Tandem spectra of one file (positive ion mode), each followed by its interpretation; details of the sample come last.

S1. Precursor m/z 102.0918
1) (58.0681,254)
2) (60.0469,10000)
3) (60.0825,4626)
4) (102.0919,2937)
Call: Tentative composition C5H12NO+. Some main peaks are unassigned, so the spectrum may be mixed. Retention time: 173 s.

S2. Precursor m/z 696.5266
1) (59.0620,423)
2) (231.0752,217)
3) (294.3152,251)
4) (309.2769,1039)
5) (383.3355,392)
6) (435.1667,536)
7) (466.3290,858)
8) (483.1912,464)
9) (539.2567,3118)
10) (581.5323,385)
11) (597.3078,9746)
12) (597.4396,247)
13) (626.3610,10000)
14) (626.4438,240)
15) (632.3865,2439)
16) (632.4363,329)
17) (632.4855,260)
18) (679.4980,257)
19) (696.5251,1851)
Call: Tentative composition C36H74NO11+. A better scan would help confirm this. Some main peaks are unassigned, so the spectrum may be mixed. Retention time: 175 s.

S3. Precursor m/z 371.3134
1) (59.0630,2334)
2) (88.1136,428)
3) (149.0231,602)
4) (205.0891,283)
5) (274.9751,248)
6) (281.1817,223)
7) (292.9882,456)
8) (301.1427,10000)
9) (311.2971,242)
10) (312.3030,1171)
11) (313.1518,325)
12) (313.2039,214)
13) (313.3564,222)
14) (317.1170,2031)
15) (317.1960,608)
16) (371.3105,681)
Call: Tentative composition C22H43O4+. A better scan would help confirm this. Some main peaks are unassigned, so the spectrum may be mixed. Retention time: 177 s.

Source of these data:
Sample origin: Mus musculus
Sample metadata: time: 1 year old; material: retinal tissue; genotype: Abca1/Abcg1 double knockout, cone specific
Dataset: Metabolomics Workbench ST000682 - GNPS - Retinal tissue knockout to study efflux of cholesterol (AGCA1/G1 double KO - TY and LysM cre) - part II
